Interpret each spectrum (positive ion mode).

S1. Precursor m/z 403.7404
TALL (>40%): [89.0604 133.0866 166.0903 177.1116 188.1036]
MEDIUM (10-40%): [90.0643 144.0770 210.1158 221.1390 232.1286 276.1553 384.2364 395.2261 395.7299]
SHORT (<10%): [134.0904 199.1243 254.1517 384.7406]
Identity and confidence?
By mass alone: 89.0604 C4H9O2+. No confident formula. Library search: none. Eluted at 3.2 min.

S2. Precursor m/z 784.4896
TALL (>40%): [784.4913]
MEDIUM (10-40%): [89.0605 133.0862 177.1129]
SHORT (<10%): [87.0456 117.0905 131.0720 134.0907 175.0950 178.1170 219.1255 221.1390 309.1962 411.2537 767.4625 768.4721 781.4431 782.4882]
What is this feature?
Likely HO-PEG17-OH, OCCOCCOCCOCCOCCOCCOCCOCCOCCOCCOCCOCCOCCOCCOCCOCCOCCO (C34H70O18, [M+NH4]+). Likely class: Organooxygen compounds. Eluted at 3.2 min.
Possible structures for C34H70O18 [M+NH4]+ (probability): HO-PEG17-OH, OCCOCCOCCOCCOCCOCCOCCOCCOCCOCCOCCOCCOCCOCCOCCOCCOCCO (0.79) | not listed (0.21)
Assigned peaks: 767.4625 C34H71O18+ (NH3 lost) | 411.2537 C26H35O4+ | 221.1390 C10H21O5+ (piece *CCOCCOCCOCCOCCO) | 177.1129 C8H17O4+ (piece *CCOCCOCCOCCO) | 117.0905 C6H13O2+ | 89.0605 C4H9O2+ (piece *CCOCCO)

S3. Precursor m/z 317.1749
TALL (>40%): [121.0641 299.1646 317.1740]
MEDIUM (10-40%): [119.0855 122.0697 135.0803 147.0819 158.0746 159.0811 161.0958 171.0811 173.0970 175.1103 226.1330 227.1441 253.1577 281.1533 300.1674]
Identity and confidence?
Ion C19H25O4+, likely [M+H]+ of C19H24O4; structure open. Eluted at 3.2 min.
Possible structures for C19H24O4 [M+H]+ (probability): CC12CCC3C(CCC4=CC(=O)C=CC43C)C1CC(O)C(=O)O2 (0.21) | CC12CC(O)C3C(CCC4=CC(=O)C=CC43C)C1CCC(=O)O2 (0.14) | CC12CCC3C(CCC4=CC(=O)C=CC43C)C1C(O)CC(=O)O2 (0.09) | CC12C=CC(=O)C=C1CCC1C2C(O)CC2(C)C(=O)C(O)CC12 (0.04) | not listed (0.52)
Assigned peaks: 317.1740 precursor | 299.1646 C19H23O3+ (H2O lost) | 281.1533 C19H21O2+ (2 H2O lost) | 253.1577 C18H21O+ (CH2O2 + H2O lost) | 227.1441 C16H19O+ (C3H6O3 lost) | 173.0970 C12H13O+ (C7H12O3 lost) | 171.0811 C12H11O+ (C7H14O3 lost) | 161.0958 C11H13O+ (C8H12O3 lost) | 159.0811 C11H11O+ (C8H14O3 lost) | 135.0803 C9H11O+ (C10H14O3 lost) | 121.0641 C8H9O+ (C11H16O3 lost) | 119.0855 C9H11+ (C10H14O4 lost)

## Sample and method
Species: Homo sapiens
Instrument: maXis impact HD
Method: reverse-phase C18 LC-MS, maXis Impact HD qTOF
Material: stool (fecal swab)
Extract: 90% ethanol-water
Data set: American Gut Phase 1 - Metabolomics
Accession: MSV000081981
